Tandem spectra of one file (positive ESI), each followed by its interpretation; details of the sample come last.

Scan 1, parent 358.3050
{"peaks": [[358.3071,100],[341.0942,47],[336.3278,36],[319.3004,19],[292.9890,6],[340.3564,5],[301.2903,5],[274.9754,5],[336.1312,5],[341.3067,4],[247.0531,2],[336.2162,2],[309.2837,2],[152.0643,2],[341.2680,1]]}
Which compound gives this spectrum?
Tentative composition C22H41NNaO+. Another ion of the same compound would help confirm this. Retention time: 228 s.

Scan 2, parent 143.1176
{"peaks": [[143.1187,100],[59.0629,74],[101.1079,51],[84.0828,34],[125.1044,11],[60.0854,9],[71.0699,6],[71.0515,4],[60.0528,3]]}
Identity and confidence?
Tentative composition C7H15N2O+. Another ion of the same compound would help confirm this. Retention time: 232 s.

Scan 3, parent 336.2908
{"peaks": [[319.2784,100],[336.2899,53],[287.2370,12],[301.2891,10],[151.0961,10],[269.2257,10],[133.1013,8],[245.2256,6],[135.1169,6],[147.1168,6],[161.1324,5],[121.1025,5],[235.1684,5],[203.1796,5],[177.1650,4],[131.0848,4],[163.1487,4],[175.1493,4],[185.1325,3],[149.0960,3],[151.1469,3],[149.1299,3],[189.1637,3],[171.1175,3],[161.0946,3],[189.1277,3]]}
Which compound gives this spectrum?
Tentative composition C21H38NO2+. This scan alone may not settle the call. Retention time: 239 s.

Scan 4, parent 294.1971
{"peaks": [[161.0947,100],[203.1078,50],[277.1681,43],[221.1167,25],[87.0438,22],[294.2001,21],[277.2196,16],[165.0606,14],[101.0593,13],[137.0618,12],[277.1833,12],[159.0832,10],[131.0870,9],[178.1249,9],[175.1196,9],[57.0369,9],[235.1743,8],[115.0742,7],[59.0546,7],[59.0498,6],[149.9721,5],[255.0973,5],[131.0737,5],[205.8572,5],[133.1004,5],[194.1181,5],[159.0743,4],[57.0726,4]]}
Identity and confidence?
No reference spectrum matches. Formula: undetermined. Fragments with one fitting formula: 87.0438 C4H7O2+, 59.0498 C3H7O+. Retention time: 242 s.

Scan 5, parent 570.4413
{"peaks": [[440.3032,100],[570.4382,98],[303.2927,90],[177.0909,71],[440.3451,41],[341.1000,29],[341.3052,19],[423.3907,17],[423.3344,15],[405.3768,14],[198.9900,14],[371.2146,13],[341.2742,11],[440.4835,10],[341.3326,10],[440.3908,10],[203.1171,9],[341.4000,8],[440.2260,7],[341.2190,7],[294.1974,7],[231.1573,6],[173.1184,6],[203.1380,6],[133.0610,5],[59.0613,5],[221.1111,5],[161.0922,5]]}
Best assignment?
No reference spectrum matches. Formula: undetermined. Fragments with one fitting formula: 173.1184 C9H17O3+, 59.0613 C2H7N2+. Retention time: 243 s.

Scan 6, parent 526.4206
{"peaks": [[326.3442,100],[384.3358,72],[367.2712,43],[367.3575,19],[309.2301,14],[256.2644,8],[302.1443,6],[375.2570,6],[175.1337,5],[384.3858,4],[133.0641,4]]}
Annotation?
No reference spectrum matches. Candidate ion formulas, none certain: C29H56N3O5+ 0.14. Retention time: 245 s.

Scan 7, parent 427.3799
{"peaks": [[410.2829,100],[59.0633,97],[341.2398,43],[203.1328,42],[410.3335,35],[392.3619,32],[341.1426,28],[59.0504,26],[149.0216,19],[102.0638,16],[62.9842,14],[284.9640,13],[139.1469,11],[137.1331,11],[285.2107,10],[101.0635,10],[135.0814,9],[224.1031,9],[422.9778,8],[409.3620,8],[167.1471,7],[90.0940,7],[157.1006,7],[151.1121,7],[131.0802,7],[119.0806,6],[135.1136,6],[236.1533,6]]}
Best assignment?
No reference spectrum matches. Formula: undetermined. Fragments with one fitting formula: 137.1331 C10H17+, 135.0814 C9H11O+. Retention time: 247 s.

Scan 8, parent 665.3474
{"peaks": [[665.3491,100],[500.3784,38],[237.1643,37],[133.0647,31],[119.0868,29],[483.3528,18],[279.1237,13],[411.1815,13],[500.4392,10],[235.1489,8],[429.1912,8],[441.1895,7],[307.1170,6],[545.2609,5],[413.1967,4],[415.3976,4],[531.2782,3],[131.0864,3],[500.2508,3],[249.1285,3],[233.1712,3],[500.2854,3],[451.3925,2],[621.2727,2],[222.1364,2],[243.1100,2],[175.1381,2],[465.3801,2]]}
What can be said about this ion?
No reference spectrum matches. Formula: undetermined. Fragments with one fitting formula: 131.0864 C10H11+, 119.0868 C9H11+. Retention time: 253 s.

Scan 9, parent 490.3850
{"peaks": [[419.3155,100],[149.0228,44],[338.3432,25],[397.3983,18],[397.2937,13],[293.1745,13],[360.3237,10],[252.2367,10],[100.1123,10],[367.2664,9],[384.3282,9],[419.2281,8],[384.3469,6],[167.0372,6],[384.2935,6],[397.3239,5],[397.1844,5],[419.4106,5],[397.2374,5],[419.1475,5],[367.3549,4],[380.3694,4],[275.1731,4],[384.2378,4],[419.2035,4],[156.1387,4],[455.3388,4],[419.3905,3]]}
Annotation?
Tentative composition C30H52NO4+. This scan alone may not settle the call. (p = 0.59). Retention time: 267 s.
Peaks:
100.1123 = C6H14N+
149.0228 = C8H5O3+
293.1745 = C17H25O4+
338.3432 = C22H44NO+
384.3282 = C26H42NO+
384.3469 = C23H46NO3+
419.3155 = C26H43O4+ (C4H9N lost)
Structure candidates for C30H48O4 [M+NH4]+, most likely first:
Hederagenin, CC1(C)CCC2(C(=O)O)CCC3(C)C(=CCC4C5(C)CCC(O)C(C)(CO)C5CCC43C)C2C1, p=7%
Maslinic acid, CC1(C)CCC2(C(=O)O)CCC3(C)C(=CCC4C5(C)CC(O)C(O)C(C)(C)C5CCC43C)C2C1, p=3%
other, p=90%

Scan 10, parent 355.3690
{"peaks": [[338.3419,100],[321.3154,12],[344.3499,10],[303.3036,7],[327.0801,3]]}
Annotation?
Tentative composition C22H47N2O+. (p = 0.81). Retention time: 268 s.
Peaks:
338.3419 = C22H44NO+ (NH3 lost)

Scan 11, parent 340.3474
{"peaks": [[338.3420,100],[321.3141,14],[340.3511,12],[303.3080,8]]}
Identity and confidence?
Tentative composition C22H44NO+. What was isolated is the M+2 isotope of that ion. (p = 0.53). Retention time: 270 s.

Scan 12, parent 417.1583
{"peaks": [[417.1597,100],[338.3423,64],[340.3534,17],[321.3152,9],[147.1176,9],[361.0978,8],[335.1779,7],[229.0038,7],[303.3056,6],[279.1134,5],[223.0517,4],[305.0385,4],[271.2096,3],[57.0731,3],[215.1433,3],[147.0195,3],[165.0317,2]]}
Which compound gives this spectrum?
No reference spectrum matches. Formula: undetermined. Neutral losses: C4H8 to 361.0978. Fragments with one fitting formula: 147.1176 C11H15+. Retention time: 271 s.

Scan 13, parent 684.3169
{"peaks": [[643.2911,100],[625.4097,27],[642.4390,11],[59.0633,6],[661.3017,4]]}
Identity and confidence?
Tentative composition C35H53NNaO7P2+. Another ion of the same compound would help confirm this. (p = 0.60). Retention time: 275 s.
Peaks:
643.2911 = C33H50NaO7P2+ (C2H3N lost)

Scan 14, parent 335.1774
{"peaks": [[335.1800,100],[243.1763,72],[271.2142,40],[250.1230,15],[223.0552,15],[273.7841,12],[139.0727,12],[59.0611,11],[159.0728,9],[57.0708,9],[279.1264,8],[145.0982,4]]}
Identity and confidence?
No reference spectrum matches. Formula: undetermined. Fragments with one fitting formula: 59.0611 C2H7N2+, 57.0708 C4H9+. Retention time: 275 s.

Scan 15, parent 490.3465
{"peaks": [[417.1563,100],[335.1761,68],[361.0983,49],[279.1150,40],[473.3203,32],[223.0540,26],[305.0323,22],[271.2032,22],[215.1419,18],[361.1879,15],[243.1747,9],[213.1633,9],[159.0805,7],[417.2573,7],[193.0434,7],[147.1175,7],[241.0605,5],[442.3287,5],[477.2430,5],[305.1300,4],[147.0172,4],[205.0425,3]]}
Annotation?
Tentative composition C29H49NO3P+. This scan alone may not settle the call. Retention time: 278 s.

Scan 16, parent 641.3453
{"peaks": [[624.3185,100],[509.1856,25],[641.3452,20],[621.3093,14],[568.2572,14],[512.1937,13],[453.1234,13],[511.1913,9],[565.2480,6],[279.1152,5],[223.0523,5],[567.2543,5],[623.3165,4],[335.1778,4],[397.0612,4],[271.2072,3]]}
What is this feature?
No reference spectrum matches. Formula: undetermined. Retention time: 281 s.

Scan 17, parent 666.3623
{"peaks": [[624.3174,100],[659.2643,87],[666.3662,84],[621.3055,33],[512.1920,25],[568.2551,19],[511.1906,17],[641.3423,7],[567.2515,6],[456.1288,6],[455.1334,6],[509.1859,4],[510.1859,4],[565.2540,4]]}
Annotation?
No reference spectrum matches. Formula: undetermined. Neutral losses: C3H6 to 624.3174, C2H7N to 621.3055. Retention time: 282 s.

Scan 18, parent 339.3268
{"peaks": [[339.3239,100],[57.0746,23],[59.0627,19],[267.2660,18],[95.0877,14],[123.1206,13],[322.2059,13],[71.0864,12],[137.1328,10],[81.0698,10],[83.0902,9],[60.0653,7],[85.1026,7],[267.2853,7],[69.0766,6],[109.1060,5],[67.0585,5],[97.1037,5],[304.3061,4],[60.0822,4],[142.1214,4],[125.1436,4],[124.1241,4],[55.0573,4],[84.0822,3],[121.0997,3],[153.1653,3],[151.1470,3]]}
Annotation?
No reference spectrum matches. Formula: undetermined. Fragments with one fitting formula: 137.1328 C10H17+, 81.0698 C6H9+, 71.0864 C5H11+. Retention time: 291 s.

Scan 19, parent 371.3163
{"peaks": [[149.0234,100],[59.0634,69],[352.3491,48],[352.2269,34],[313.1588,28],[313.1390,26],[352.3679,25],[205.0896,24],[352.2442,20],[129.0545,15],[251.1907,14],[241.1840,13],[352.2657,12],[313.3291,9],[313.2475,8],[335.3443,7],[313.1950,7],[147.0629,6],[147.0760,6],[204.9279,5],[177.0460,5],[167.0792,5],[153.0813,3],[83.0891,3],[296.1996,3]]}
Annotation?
Tentative composition C22H43O4+. This spectrum alone may not be enough to confirm it. Some main peaks are unassigned, so the spectrum may be mixed. Retention time: 297 s.

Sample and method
Method: QTOF positive mode
Run type: pooled QC
Project: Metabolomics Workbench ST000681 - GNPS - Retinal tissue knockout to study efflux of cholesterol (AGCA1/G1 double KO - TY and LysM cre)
